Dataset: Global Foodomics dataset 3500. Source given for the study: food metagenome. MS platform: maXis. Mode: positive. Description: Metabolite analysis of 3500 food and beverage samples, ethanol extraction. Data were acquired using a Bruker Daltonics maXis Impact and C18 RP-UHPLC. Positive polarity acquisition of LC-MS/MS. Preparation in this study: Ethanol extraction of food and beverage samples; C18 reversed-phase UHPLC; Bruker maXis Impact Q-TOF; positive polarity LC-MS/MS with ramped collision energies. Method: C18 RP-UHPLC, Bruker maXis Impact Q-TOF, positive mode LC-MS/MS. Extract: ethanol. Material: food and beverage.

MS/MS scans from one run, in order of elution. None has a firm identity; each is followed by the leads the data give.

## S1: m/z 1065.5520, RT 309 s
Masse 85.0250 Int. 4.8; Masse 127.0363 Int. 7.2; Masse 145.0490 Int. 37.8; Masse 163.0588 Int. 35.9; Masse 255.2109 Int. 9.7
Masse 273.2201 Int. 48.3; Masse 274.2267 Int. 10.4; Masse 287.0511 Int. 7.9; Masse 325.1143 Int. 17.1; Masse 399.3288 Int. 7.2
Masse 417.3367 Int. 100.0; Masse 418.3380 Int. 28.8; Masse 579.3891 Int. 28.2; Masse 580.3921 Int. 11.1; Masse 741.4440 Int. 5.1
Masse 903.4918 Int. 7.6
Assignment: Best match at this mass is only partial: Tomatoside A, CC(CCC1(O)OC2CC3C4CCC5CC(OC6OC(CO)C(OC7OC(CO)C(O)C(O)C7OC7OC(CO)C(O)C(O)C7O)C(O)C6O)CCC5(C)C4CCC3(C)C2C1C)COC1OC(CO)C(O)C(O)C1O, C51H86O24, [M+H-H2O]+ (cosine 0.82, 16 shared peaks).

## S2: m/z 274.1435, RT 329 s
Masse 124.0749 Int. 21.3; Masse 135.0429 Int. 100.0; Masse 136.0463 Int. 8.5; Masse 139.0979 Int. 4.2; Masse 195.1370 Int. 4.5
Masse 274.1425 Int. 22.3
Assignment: Likely Piperamide-C5:1, O=C(C=CCCc1ccc2c(c1)OCO2)N1CCCC1 (C16H19NO3, [M+H]+). Class: Benzodioxoles.
Peak formulas, by exact mass: 124.0749: C7H10NO+ (piece *C=CC(=O)N1CCCC1) | 135.0429: C8H7O2+ methylenedioxybenzyl or methoxybenzoyl | 274.1425: precursor
Candidates for C16H19NO3 [M+H]+, with the chance of each: 0.71 Piperamide-C5:1, O=C(C=CCCc1ccc2c(c1)OCO2)N1CCCC1 | 0.29 not listed

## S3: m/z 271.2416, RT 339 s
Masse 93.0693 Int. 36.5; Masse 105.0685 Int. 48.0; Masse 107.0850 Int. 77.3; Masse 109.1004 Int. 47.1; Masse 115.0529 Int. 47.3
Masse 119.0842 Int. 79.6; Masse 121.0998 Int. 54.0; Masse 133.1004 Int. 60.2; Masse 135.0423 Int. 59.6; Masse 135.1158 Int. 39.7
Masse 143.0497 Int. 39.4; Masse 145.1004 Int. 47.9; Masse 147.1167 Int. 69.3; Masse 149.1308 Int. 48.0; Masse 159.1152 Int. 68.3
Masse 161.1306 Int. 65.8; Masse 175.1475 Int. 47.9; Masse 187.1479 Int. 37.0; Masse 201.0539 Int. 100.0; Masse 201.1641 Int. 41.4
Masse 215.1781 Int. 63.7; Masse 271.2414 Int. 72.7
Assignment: Composition C20H31+; not identified further.
Peak formulas, by exact mass: 93.0693: C7H9+ loss of C13H22 | 105.0685: C8H9+ loss of C12H22 | 107.0850: C8H11+ loss of C12H20 | 109.1004: C8H13+ loss of C12H18 | 115.0529: C9H7+ loss of C11H24 | 119.0842: C9H11+ loss of C11H20 | 121.0998: C9H13+ loss of C11H18 | 133.1004: C10H13+ loss of C10H18 | 135.1158: C10H15+ loss of C10H16 | 145.1004: C11H13+ loss of C9H18 | 147.1167: C11H15+ loss of C9H16 | 149.1308: C11H17+ loss of C9H14 | 159.1152: C12H15+ loss of C8H16 | 161.1306: C12H17+ loss of C8H14 | 175.1475: C13H19+ loss of C7H12 | 187.1479: C14H19+ loss of C6H12 | 215.1781: C16H23+ loss of C4H8 | 271.2414: precursor

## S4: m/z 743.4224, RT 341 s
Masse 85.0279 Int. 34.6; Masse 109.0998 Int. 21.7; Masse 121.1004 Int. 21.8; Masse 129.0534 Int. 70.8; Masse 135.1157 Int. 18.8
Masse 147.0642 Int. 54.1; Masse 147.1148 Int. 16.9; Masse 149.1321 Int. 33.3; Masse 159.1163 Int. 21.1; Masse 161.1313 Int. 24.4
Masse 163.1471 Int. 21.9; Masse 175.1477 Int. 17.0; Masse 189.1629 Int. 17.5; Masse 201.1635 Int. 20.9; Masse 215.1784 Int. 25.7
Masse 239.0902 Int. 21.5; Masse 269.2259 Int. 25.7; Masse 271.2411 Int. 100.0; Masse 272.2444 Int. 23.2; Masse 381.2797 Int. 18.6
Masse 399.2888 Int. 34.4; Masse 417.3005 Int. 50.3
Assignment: Likely formula C38H62O14 ([M+H]+, ion C38H63O14+). Class: Prenol lipids.
Peak formulas, by exact mass: 85.0279: C4H5O2+ | 109.0998: C8H13+ | 121.1004: C9H13+ | 129.0534: C6H9O3+ | 135.1157: C10H15+ | 147.0642: C6H11O4+ | 149.1321: C11H17+ | 159.1163: C12H15+ | 161.1313: C12H17+ | 163.1471: C12H19+ | 175.1477: C13H19+ | 189.1629: C14H21+ | 201.1635: C15H21+ | 215.1784: C16H23+ | 239.0902: C12H15O5+ | 269.2259: C20H29+ | 271.2411: C20H31+ | 399.2888: C26H39O3+

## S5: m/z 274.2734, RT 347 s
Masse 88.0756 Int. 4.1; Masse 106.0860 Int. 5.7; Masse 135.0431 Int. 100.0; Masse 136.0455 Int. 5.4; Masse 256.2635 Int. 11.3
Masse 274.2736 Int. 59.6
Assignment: Composition C16H36NO2+; not identified further.

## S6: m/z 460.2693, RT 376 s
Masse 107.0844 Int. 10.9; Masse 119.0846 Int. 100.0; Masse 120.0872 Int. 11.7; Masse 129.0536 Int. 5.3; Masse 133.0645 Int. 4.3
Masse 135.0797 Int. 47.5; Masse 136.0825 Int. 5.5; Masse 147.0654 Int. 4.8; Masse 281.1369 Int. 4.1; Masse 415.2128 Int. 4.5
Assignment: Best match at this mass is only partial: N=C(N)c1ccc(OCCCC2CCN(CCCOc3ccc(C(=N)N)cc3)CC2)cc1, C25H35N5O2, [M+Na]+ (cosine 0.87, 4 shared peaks). Fragments with one fitting formula: 119.0846 C9H11+, 107.0844 C8H11+.

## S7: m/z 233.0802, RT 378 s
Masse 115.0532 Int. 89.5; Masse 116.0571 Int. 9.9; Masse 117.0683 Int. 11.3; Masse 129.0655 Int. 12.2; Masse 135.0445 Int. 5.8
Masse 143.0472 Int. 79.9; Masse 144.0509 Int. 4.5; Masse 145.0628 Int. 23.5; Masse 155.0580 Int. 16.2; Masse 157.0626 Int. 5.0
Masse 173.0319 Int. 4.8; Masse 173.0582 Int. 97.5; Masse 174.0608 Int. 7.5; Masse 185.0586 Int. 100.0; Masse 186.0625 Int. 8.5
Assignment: Composition C13H13O4+; not identified further. This scan alone may not settle the call.
Peak formulas, by exact mass: 115.0532: C9H7+ loss of C4H6O4 | 117.0683: C9H9+ loss of C4H4O4 | 173.0582: C11H9O2+ loss of C2H4O2 | 185.0586: C12H9O2+ loss of CH4O2
Candidates for C13H12O4 [M+H]+, with the chance of each: 0.05 methyl (2E,4E)-5-(1,3-benzodioxol-5-yl)penta-2,4-dienoate, COC(=O)C=CC=Cc1ccc2c(c1)OCO2 | 0.04 O=C1CC2Cc3cc4c(cc3CC2O1)OCO4 | 0.03 5-(1,3-benzodioxol-5-yl)-3-methylpenta-2,4-dienoic acid, CC(C=Cc1ccc2c(c1)OCO2)=CC(=O)O | 0.88 not listed

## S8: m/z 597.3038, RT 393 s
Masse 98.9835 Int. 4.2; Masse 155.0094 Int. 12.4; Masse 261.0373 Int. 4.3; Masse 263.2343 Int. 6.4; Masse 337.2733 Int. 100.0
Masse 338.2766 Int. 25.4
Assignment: A weak lead: LPI 18:2, C27H49O12P, [M+H]+.
Peak formulas, by exact mass: 98.9835: H4O4P+ | 155.0094: C3H8O5P+ | 261.0373: C13H9O6+ | 263.2343: C18H31O+ | 337.2733: C21H37O3+

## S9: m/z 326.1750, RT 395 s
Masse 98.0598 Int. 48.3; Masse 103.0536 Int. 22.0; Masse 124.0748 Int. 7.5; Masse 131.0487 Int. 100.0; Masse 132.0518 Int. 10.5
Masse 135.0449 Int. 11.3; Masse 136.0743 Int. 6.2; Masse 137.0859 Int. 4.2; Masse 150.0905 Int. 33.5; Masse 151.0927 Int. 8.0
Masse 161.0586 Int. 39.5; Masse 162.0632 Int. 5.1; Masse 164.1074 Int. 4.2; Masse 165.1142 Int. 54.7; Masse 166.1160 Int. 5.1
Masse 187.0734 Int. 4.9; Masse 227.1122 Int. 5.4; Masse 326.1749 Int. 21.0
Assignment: [M+H]+ of C20H23NO3; best candidate, uncertain: O=C(C=CC=CCCC=Cc1ccc2c(c1)OCO2)N1CCCC1. Class: Benzodioxoles.
Peak formulas, by exact mass: 98.0598: C5H8NO+ | 103.0536: C8H7+ | 124.0748: C7H10NO+ | 131.0487: C9H7O+ loss of C11H17NO2 | 136.0743: C8H10NO+ loss of C12H14O2 | 150.0905: C9H12NO+ loss of C11H12O2 | 161.0586: C10H9O2+ loss of C10H15NO | 165.1142: C10H15NO+• | 187.0734: C12H11O2+ loss of C8H13NO | 326.1749: precursor
Candidates for C20H23NO3 [M+H]+, with the chance of each: 0.70 O=C(C=CC=CCCC=Cc1ccc2c(c1)OCO2)N1CCCC1 | 0.30 not listed

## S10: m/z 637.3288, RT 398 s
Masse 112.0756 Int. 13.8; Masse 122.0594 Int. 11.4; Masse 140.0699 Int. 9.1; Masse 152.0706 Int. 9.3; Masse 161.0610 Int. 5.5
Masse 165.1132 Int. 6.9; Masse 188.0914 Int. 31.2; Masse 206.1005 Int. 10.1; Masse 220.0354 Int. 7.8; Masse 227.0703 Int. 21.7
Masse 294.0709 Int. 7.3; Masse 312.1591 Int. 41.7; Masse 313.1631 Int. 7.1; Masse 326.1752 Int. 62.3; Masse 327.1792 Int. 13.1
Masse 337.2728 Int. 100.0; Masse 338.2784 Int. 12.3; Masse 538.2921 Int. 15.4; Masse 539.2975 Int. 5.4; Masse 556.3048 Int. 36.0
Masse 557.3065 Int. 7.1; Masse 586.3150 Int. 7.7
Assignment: Fragments with one fitting formula: 152.0706 C8H10NO2+, 112.0756 C6H10NO+.

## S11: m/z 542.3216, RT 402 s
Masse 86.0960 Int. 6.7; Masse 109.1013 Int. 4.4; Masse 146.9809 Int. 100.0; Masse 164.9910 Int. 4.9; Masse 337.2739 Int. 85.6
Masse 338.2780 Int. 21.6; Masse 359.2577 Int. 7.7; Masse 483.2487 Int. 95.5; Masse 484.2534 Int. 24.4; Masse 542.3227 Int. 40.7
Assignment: Likely formula C26H50NO7P ([M+Na]+, ion C26H50NNaO7P+). Class: Glycerophospholipids.
Peak formulas, by exact mass: 86.0960: C5H12N+ | 109.1013: C8H13+ | 146.9809: C2H5NaO4P+ | 164.9910: C2H7NaO5P+ | 359.2577: C23H35O3+ loss of C3H15NNaO4P | 542.3227: precursor

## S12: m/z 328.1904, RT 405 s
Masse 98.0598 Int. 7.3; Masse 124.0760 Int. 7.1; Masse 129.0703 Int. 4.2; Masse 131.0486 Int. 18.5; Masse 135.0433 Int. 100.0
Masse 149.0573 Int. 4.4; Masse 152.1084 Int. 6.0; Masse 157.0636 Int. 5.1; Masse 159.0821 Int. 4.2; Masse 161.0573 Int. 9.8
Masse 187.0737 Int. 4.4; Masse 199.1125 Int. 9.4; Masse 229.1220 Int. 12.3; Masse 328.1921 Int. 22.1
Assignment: Composition C20H26NO3+; not identified further. Class: Benzodioxoles. This scan alone may not settle the call.
Peak formulas, by exact mass: 98.0598: C5H8NO+ | 131.0486: C9H7O+ loss of C11H19NO2 | 135.0433: C8H7O2+ loss of C12H19NO | 157.0636: C11H9O+ loss of C9H17NO2 | 187.0737: C12H11O2+ loss of C8H15NO | 229.1220: C15H17O2+ loss of C5H9NO | 328.1921: precursor

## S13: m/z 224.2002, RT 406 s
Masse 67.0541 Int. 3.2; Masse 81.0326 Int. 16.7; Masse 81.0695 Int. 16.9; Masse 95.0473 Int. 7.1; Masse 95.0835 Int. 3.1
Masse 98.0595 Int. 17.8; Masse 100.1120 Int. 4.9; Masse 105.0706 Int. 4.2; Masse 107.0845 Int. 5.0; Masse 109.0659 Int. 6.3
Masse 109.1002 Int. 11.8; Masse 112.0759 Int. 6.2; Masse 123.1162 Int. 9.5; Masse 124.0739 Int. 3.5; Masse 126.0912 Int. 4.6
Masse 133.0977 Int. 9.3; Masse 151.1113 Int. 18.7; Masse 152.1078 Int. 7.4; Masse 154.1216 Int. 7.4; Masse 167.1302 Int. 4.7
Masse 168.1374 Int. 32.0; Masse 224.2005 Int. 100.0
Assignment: Likely the lipid FA 10:2 amide of isobutylamine (C14H25NO, [M+H]+).
Peak formulas, by exact mass: 67.0541: C5H7+ loss of C9H19NO | 81.0326: C5H5O+ loss of C9H21N | 81.0695: C6H9+ loss of C8H17NO | 98.0595: C5H8NO+ loss of C9H18 | 100.1120: C6H14N+ loss of C8H12O | 107.0845: C8H11+ loss of C6H15NO | 109.1002: C8H13+ loss of C6H13NO | 112.0759: C6H10NO+ loss of C8H16 | 123.1162: C9H15+ loss of C5H11NO | 124.0739: C7H10NO+ loss of C7H16 | 126.0912: C7H12NO+ loss of C7H14 | 151.1113: C10H15O+ loss of C4H11N | 154.1216: C9H16NO+ loss of C5H10 | 168.1374: C10H18NO+ loss of C4H8 | 224.2005: precursor

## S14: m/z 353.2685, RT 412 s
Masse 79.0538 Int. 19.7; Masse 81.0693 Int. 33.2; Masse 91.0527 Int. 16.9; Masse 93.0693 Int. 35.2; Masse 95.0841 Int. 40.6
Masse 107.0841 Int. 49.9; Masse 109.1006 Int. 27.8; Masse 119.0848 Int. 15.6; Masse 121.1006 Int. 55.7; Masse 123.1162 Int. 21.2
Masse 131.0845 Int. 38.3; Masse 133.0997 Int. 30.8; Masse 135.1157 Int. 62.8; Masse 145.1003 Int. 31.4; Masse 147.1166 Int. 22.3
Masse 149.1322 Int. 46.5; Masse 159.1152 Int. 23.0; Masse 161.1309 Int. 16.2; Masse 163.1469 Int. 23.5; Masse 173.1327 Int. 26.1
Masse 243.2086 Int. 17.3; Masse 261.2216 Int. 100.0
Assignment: Composition C21H37O4+; not identified further. Class: Fatty Acyls.
Peak formulas, by exact mass: 79.0538: C6H7+ | 81.0693: C6H9+ | 91.0527: C7H7+ | 93.0693: C7H9+ | 95.0841: C7H11+ | 107.0841: C8H11+ | 109.1006: C8H13+ | 119.0848: C9H11+ | 121.1006: C9H13+ | 123.1162: C9H15+ | 131.0845: C10H11+ | 133.0997: C10H13+ | 135.1157: C10H15+ | 145.1003: C11H13+ | 147.1166: C11H15+ | 149.1322: C11H17+ | 159.1152: C12H15+ loss of C9H22O4 | 161.1309: C12H17+ loss of C9H20O4 | 163.1469: C12H19+ loss of C9H18O4 | 243.2086: C18H27+ loss of C3H10O4

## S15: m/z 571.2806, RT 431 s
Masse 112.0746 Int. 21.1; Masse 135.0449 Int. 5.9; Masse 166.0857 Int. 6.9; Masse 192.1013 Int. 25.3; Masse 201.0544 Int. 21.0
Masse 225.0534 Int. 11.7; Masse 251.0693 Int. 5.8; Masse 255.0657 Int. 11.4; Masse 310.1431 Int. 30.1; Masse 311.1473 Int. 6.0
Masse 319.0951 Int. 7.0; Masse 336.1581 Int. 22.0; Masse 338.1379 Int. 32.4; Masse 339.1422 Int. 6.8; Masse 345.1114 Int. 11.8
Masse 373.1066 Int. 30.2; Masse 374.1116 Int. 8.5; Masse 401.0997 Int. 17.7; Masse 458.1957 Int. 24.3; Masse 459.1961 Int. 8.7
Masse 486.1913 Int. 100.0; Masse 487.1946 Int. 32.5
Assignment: Composition C34H39N2O6+; not identified further. Class: Benzodioxoles.
Peak formulas, by exact mass: 112.0746: C6H10NO+ | 166.0857: C9H12NO2+ | 192.1013: C11H14NO2+ | 201.0544: C12H9O3+ | 225.0534: C14H9O3+ | 251.0693: C16H11O3+ | 310.1431: C19H20NO3+ | 319.0951: C20H15O4+ | 336.1581: C21H22NO3+ | 338.1379: C20H20NO4+ | 345.1114: C22H17O4+ | 373.1066: C23H17O5+ loss of C11H22N2O | 401.0997: C24H17O6+ loss of C10H22N2

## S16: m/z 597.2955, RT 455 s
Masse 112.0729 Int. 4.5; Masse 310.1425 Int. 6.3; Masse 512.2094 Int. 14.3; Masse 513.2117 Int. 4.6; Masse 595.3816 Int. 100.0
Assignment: Composition C36H41N2O6+; not identified further. This scan alone may not settle the call. Much of the strong signal is not assigned to this ion.

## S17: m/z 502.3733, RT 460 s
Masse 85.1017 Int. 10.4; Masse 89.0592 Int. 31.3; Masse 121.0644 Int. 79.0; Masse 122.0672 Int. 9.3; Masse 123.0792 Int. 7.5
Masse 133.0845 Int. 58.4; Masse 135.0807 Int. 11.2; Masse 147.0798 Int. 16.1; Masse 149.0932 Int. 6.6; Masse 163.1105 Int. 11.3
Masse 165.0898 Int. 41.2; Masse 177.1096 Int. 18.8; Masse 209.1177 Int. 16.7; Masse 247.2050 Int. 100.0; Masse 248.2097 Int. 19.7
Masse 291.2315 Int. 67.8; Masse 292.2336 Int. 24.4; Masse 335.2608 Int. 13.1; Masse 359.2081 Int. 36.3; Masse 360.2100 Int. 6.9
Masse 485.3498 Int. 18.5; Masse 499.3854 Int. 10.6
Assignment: Tentatively CCCCCCCCCc1ccc(OCCOCCOCCOCCOCCOCCO)cc1 or a related isomer (C27H48O7, [M+NH4]+). Class: Benzene and substituted derivatives.
Peak formulas, by exact mass: 85.1017: C6H13+ | 121.0644: C8H9O+ | 123.0792: C8H11O+ | 147.0798: C10H11O+ | 163.1105: C11H15O+ | 165.0898: C10H13O2+ | 209.1177: C15H15N+• | 247.2050: C17H27O+
Candidates for C27H48O7 [M+NH4]+, with the chance of each: 0.37 CCCCCCCCCc1ccc(OCCOCCOCCOCCOCCOCCO)cc1 | 0.29 CCCCCCC(C)(C)c1ccc(OCCOCCOCCOCCOCCOCCO)cc1 | 0.04 CCC(C)CCC(CC)c1ccc(OCCOCCOCCOCCOCCOCCO)cc1 | 0.30 not listed

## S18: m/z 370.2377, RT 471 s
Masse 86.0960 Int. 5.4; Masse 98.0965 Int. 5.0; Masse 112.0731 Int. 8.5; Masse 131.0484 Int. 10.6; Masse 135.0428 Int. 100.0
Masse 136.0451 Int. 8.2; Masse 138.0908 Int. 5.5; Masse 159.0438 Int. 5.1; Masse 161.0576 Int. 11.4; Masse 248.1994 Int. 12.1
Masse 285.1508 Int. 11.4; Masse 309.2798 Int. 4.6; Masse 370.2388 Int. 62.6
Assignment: Ranked ion formulas (unconfirmed): C23H32NO3+, score 0.77. The first would be C23H31NO3 as [M+H]+. If C23H32NO3+: peaks explained: 248.1994 C16H26NO+, 159.0438 C10H7O2+, 138.0908 C8H12NO+, 135.0428 C8H7O2+, 131.0484 C9H7O+, 98.0965 C6H12N+, 86.0960 C5H12N+.

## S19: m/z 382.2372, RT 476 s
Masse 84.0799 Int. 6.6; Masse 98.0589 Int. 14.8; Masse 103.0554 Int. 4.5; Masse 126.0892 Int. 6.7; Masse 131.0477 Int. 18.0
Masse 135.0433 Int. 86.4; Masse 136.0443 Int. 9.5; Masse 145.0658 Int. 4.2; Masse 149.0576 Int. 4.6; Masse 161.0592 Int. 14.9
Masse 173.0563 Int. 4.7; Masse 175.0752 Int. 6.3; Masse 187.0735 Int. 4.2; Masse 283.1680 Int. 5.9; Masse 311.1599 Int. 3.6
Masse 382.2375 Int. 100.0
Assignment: Tentatively O=C(C=CC=CCCCCCCC=Cc1ccc2c(c1)OCO2)N1CCCC1 or a related isomer (C24H31NO3, [M+H]+). Class: Benzodioxoles.
Peak formulas, by exact mass: 84.0799: C5H10N+ | 98.0589: C5H8NO+ | 131.0477: C9H7O+ | 135.0433: C8H7O2+ | 161.0592: C10H9O2+ | 175.0752: C11H11O2+ | 187.0735: C12H11O2+ loss of C12H21NO | 283.1680: C19H23O2+ loss of C5H9NO | 382.2375: precursor
Candidates for C24H31NO3 [M+H]+, with the chance of each: 0.60 O=C(C=CC=CCCCCCCC=Cc1ccc2c(c1)OCO2)N1CCCC1 | 0.03 CC(C)CNC(=O)C=CC=CCCCCC=CC=Cc1ccc2c(c1)OCO2 (in silico) | 0.37 not listed

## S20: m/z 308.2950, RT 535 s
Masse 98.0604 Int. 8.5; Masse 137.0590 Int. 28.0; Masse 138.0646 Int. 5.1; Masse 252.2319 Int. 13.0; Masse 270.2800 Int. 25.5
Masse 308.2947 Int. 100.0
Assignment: Composition C20H38NO+; not identified further. This scan alone may not settle the call.

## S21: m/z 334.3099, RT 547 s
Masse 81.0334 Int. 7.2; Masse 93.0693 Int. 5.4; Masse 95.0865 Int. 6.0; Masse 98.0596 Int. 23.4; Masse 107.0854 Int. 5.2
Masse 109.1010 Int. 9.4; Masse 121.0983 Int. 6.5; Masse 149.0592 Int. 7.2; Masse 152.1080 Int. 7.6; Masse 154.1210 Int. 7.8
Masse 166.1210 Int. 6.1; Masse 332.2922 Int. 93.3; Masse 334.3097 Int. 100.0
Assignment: Composition C22H40NO+; not identified further.

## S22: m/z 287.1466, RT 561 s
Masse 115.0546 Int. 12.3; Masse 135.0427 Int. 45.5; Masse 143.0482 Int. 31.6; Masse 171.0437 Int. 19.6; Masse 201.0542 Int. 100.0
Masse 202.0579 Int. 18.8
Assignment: Tentative composition C17H20NO3+. Class: Benzodioxoles. The selected precursor is its M+1 isotope peak.
